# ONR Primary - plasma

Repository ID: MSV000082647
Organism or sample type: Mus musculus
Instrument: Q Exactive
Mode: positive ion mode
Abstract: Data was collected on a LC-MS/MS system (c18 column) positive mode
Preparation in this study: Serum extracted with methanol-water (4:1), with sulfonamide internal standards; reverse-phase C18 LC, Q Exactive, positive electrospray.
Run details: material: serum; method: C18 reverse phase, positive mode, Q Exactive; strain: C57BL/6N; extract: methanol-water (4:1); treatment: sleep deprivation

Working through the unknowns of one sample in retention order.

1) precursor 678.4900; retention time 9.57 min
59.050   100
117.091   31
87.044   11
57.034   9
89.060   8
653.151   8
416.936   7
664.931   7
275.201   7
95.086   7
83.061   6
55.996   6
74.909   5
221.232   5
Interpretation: Best ion formula, uncertain: C37H69NNaO8+. This ion alone may not settle the call. (p = 0.88).
Peaks:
- 57.034 C3H5O+
- 59.050 C3H7O+
- 87.044 C4H7O2+
- 95.086 C7H11+
- 117.091 C6H13O2+
- 275.201 C18H27O2+

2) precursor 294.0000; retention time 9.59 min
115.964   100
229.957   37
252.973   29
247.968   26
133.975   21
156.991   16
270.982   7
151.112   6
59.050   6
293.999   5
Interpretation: Likely inorganic or metal-containing ion. (p = 0.80)

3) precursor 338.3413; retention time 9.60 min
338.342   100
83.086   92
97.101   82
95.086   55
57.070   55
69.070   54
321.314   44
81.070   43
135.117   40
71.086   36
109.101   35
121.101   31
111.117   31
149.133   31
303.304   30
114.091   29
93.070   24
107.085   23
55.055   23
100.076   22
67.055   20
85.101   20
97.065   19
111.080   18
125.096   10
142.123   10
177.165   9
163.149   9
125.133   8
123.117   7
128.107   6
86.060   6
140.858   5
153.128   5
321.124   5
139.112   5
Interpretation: Likely formula C22H43NO ([M+H]+, ion C22H44NO+). Class: Fatty Acyls. (p = 0.94).
Peaks:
- 55.055 C4H7+
- 57.070 C4H9+
- 67.055 C5H7+
- 69.070 C5H9+
- 71.086 C5H11+
- 81.070 C6H9+
- 83.086 C6H11+
- 85.101 C6H13+
- 86.060 C4H8NO+
- 93.070 C7H9+
- 95.086 C7H11+
- 97.065 C6H9O+
- 97.101 C7H13+
- 100.076 C5H10NO+
- 107.085 C8H11+
- 109.101 C8H13+
- 111.080 C7H11O+
- 111.117 C8H15+
- 114.091 C6H12NO+
- 121.101 C9H13+
- 123.117 C9H15+
- 125.096 C8H13O+
- 125.133 C9H17+
- 128.107 C7H14NO+
- 135.117 C10H15+
- 139.112 C9H15O+
- 142.123 C8H16NO+
- 149.133 C11H17+
- 153.128 C10H17O+
- 163.149 C12H19+
- 177.165 C13H21+
- 303.304 C22H39+
- 321.314 C22H41O+
- 338.342 precursor
